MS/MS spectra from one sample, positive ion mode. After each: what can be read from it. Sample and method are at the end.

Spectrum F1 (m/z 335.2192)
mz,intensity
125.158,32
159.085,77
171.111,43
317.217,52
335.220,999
Best ion formula, uncertain: C20H31O4+. This scan alone may not settle the call. Retention time: 5.3 min.

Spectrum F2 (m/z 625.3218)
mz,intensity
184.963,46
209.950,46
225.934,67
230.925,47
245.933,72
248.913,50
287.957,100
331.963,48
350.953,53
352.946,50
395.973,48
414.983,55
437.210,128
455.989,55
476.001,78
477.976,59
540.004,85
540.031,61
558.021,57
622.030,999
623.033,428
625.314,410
Best ion formula, uncertain: C30H50NaO12+. This scan alone may not settle the call. Much of the strong signal is not assigned to this ion. Retention time: 5.3 min.

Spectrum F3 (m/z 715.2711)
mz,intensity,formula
145.028,49,C9H5O2+
177.054,999,C10H9O3+ feruloyl acylium
178.057,142,
189.092,47,C12H13O2+
203.106,46,C13H15O2+
247.060,83,C13H11O5+
327.157,126,C20H23O4+
521.209,66,C37H29O3+
Likely COc1cc(C=CC(=O)OCC(Cc2ccc(O)c(OC)c2)C(COC(=O)C=Cc2ccc(O)c(OC)c2)Cc2ccc(O)c(OC)c2)ccc1O (C40H42O12, [M+H]+). Likely class: Dibenzylbutane lignans. (p = 0.71). Retention time: 5.3 min.
Chance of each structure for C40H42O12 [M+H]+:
  COc1cc(C=CC(=O)OCC(Cc2ccc(O)c(OC)c2)C(COC(=O)C=Cc2ccc(O)c(OC)c2)Cc2ccc(O)c(OC)c2)ccc1O, p=0.71
  COc1ccc(C=CC(=O)OCC(Cc2ccc(O)c(OC)c2)C(COC(=O)C=Cc2ccc(O)c(OC)c2)Cc2ccc(O)c(OC)c2)cc1O, p=0.04
  none of these, p=0.25

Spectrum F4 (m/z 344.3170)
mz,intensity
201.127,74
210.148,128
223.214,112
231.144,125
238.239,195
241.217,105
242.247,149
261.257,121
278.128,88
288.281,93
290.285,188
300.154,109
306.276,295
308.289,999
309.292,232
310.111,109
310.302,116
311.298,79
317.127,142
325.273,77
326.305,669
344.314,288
C20H42NO3+; most likely C20H41NO3 as [M+H]+. No structure assigned. Retention time: 5.4 min.

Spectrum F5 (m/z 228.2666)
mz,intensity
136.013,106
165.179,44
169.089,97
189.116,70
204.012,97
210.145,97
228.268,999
Best ion formula, uncertain: C15H34N+. This scan alone may not settle the call. Retention time: 5.4 min.

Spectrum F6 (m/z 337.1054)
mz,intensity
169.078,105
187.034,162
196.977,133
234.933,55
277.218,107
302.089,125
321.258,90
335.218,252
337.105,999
Best ion formula, uncertain: C18H18NaO5+. Another ion of the same compound would help confirm this. Retention time: 5.4 min.

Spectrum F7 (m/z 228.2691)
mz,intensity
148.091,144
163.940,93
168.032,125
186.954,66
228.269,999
Best ion formula, uncertain: C15H34N+. Retention time: 5.4 min.

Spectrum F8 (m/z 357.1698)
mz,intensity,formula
97.061,103,
101.062,107,
119.050,999,C8H7O+
120.054,350,
185.140,69,
199.149,127,C15H19+
227.064,82,
237.111,616,C13H17O4+
237.163,51,C18H21+
238.115,65,
291.193,176,
292.945,84,
293.105,99,
325.202,67,
329.069,103,
355.303,71,
Best ion formula, uncertain: C21H25O5+. This scan alone may not settle the call. (p = 0.78). Retention time: 5.5 min.

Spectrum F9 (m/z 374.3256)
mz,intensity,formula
237.116,149,
255.233,945,C16H31O2+
256.234,154,
374.327,999,precursor
[M]+ of C21H44NO4; a weak lead is bis(2-hydroxyethyl)-methyl-(2-tetradecanoyloxyethyl)azanium, CCCCCCCCCCCCCC(=O)OCC[N+](C)(CCO)CCO or something close to it. (p = 0.57). Retention time: 5.5 min.
Chance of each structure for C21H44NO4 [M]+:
  bis(2-hydroxyethyl)-methyl-(2-tetradecanoyloxyethyl)azanium, CCCCCCCCCCCCCC(=O)OCC[N+](C)(CCO)CCO, p=0.57
  none of these, p=0.43

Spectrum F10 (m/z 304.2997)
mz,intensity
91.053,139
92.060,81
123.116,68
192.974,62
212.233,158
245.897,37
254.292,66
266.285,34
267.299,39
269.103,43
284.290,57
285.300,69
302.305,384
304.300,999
The ion is C21H38N+. This scan alone may not settle the call. Retention time: 5.7 min.

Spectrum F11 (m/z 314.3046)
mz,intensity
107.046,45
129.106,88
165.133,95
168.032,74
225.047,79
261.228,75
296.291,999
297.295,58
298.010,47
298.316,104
The ion is C19H40NO2+. This scan alone may not settle the call. Retention time: 5.7 min.

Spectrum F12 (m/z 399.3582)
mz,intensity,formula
296.294,999,C19H38NO+
297.300,200,
399.358,258,precursor
Likely pendecamaine, CCCCCCCCCCCCCCCC(=O)NCCC[N+](C)(C)CC(=O)[O-] or a close isomer (C23H46N2O3, [M+H]+). Likely class: Carboxylic acids and derivatives. (p = 0.80). Retention time: 5.8 min.
Chance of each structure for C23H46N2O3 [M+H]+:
  pendecamaine, CCCCCCCCCCCCCCCC(=O)NCCC[N+](C)(C)CC(=O)[O-], p=0.80
  none of these, p=0.20

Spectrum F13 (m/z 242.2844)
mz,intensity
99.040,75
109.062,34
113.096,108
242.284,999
The ion is C16H36N+. Retention time: 5.9 min.

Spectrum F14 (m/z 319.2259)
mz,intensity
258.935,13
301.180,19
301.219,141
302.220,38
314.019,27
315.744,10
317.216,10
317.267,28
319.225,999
Best ion formula, uncertain: C20H31O3+. This scan alone may not settle the call. Retention time: 5.9 min.

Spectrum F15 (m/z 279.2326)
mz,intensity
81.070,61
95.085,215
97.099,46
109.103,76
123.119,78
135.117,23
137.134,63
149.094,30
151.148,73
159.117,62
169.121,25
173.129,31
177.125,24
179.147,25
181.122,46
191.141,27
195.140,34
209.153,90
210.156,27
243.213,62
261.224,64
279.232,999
The ion is C18H31O2+. This scan alone may not settle the call. Retention time: 5.9 min.

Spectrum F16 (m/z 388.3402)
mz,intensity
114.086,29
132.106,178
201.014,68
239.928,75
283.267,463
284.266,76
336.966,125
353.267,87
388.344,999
Best ion formula, uncertain: C22H46NO4+. This scan alone may not settle the call. Retention time: 6.0 min.

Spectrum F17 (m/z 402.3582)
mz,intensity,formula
283.263,903,C18H35O2+
284.267,149,
402.358,999,precursor
Likely 2-hexadecanoyloxyethyl-bis(2-hydroxyethyl)-methylazanium, CCCCCCCCCCCCCCCC(=O)OCC[N+](C)(CCO)CCO or a close isomer (C23H48NO4, [M]+). (p = 0.70). Retention time: 6.0 min.
Chance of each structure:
  2-hexadecanoyloxyethyl-bis(2-hydroxyethyl)-methylazanium, CCCCCCCCCCCCCCCC(=O)OCC[N+](C)(CCO)CCO as [M]+, p=0.70
  2-[2-[2-(methylamino)ethoxy]ethoxy]ethyl hexadecanoate, CCCCCCCCCCCCCCCC(=O)OCCOCCOCCNC as [M+H]+, p=0.03
  none of these, p=0.27

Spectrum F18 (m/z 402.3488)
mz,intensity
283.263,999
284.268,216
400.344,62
Best ion formula, uncertain: C23H46NO4+. The selected precursor is its M+2 isotope peak. (p = 0.77). Retention time: 6.0 min.

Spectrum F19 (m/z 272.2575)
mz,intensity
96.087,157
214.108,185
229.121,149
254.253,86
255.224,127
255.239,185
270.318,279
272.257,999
Best ion formula, uncertain: C16H34NO2+. Retention time: 6.1 min.

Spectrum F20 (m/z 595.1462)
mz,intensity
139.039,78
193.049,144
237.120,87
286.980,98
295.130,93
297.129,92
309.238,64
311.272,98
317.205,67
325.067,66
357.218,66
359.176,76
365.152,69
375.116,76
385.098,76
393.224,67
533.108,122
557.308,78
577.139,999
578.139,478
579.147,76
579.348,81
Best ion formula, uncertain: C30H27O13+. This scan alone may not settle the call. Retention time: 6.1 min.

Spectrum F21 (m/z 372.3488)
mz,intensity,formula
283.264,737,C18H35O2+ loss of C4H11NO
284.267,126,
372.348,999,precursor
The ion is C22H46NO3+. This scan alone may not settle the call. (p = 0.96). Retention time: 6.1 min.

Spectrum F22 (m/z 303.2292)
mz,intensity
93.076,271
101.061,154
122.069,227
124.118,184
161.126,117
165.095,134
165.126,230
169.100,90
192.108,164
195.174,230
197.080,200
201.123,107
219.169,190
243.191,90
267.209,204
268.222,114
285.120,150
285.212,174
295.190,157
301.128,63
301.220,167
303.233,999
Best ion formula, uncertain: C20H31O2+. This scan alone may not settle the call. Much of the strong signal is not assigned to this ion. Retention time: 6.1 min.

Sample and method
Species: Homo sapiens
Mass spectrometer: maXis
Study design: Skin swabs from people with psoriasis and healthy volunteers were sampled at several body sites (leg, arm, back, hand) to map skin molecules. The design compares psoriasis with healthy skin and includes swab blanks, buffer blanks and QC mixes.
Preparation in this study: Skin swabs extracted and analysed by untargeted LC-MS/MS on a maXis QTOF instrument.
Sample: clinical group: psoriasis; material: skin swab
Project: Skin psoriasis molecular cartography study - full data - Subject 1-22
